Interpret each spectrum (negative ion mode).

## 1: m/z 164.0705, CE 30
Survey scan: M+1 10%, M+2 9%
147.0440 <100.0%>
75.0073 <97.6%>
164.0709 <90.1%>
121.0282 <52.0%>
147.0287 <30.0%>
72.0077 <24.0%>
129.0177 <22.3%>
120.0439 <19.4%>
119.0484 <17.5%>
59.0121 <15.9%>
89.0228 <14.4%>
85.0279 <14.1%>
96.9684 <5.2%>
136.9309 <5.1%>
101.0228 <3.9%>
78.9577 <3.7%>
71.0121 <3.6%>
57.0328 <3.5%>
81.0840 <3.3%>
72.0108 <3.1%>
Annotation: Likely Phenylalanine, NC(Cc1ccccc1)C(=O)O or a close isomer (C9H11NO2, [M-H]-). Likely class: Carboxylic acids and derivatives. Estimated probability 0.83. RT 3.5 min.
Annotated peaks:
59.0121 C2H3O2- loss of C7H7N
72.0077 C2H2NO2- loss of C7H8
85.0279 C4H5O2- loss of C5H5N
119.0484 C8H7O- loss of CH3NO
120.0439 C7H6NO- loss of C2H4O
121.0282 C7H5O2- loss of C2H5N
147.0440 C9H7O2- loss of NH3
164.0709 C9H10NO2- precursor
Ranked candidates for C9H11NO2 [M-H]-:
Phenylalanine, NC(Cc1ccccc1)C(=O)O 48%
not listed 52%

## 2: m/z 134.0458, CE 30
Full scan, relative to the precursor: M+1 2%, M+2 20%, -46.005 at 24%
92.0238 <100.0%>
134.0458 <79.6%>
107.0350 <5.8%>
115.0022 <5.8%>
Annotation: Ion formula C5H4N5-; adduct and structure open. This scan alone may not settle the call. Estimated probability 0.92. RT 3.5 min.
Annotated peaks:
92.0238 C4H2N3- loss of CH2N2
107.0350 C4H3N4- loss of HCN
134.0458 C5H4N5- precursor

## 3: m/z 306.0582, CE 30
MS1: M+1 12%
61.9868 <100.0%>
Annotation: Likely inorganic or metal-containing ion. Estimated probability 0.65. RT 3.5 min.

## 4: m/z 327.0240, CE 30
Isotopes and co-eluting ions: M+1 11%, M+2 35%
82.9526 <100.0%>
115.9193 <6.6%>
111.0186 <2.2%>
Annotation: Candidate ion formulas, none certain: C14H12ClO7-, score 0.23. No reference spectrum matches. RT 3.6 min.

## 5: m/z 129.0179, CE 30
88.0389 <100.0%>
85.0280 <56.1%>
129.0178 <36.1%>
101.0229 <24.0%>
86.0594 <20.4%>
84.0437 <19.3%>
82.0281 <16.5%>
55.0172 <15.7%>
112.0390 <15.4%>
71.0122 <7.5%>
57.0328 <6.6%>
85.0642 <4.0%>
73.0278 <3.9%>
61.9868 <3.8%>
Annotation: Ion formula C5H5O4-; adduct and structure open. The spectrum may be mixed. RT 3.5 min.

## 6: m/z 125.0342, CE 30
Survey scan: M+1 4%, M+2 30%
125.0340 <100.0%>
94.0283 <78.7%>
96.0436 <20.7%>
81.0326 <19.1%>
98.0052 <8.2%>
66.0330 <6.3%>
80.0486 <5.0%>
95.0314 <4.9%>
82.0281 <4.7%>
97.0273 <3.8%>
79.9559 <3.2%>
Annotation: Likely formula C5H6N2O2 ([M-H]-, ion C5H5N2O2-). RT 3.5 min.

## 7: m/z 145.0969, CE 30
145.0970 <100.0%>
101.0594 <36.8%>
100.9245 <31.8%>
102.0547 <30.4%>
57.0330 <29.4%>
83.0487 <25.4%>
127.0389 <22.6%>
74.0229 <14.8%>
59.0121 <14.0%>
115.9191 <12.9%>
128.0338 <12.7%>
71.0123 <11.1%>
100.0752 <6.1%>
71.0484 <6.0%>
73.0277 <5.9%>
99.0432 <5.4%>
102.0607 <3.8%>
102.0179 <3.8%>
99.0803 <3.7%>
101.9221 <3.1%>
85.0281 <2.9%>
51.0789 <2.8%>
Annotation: Likely formula C6H14N2O2 ([M-H]-, ion C6H13N2O2-). Estimated probability 0.82. The spectrum may be mixed. RT 3.5 min.
Annotated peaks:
57.0330 C3H5O- loss of C3H8N2O
59.0121 C2H3O2- loss of C4H10N2
71.0123 C3H3O2- loss of C3H10N2
71.0484 C4H7O- loss of C2H6N2O
73.0277 C3H5O2- loss of C3H8N2
74.0229 C2H4NO2- loss of C4H9N
83.0487 C5H7O- loss of CH6N2O
85.0281 C4H5O2- loss of C2H8N2
99.0432 C5H7O2- loss of CH6N2
100.0752 C5H10NO- loss of CH3NO
101.0594 C5H9O2- loss of CH4N2
102.0547 C4H8NO2- loss of C2H5N
145.0970 C6H13N2O2- precursor

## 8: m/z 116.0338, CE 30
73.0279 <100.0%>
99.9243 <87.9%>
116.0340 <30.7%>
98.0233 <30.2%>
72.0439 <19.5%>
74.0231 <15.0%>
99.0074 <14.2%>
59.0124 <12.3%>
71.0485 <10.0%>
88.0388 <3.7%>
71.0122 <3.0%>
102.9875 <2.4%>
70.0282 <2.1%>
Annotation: Ion formula C4H6NO3-; adduct and structure open. This scan alone may not settle the call. Estimated probability 0.98. The spectrum may be mixed. RT 3.6 min.
Annotated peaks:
59.0124 C2H3O2- loss of C2H3NO
72.0439 C3H6NO- loss of CO2
73.0279 C3H5O2- loss of HNCO
74.0231 C2H4NO2- loss of C2H2O
98.0233 C4H4NO2- loss of H2O
99.0074 C4H3O3- loss of NH3
116.0340 C4H6NO3- precursor

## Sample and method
Source: Mus musculus
Mass spectrometer: Thermo Q Exactive Orbitrap
Study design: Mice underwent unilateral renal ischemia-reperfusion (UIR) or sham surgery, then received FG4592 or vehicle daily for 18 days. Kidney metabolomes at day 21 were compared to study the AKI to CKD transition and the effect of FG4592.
Run details: strain: C57BL/6; treatment: unilateral ischemia-reperfusion (UIR); time: day 21 after surgery; method: negative mode; material: kidney
Data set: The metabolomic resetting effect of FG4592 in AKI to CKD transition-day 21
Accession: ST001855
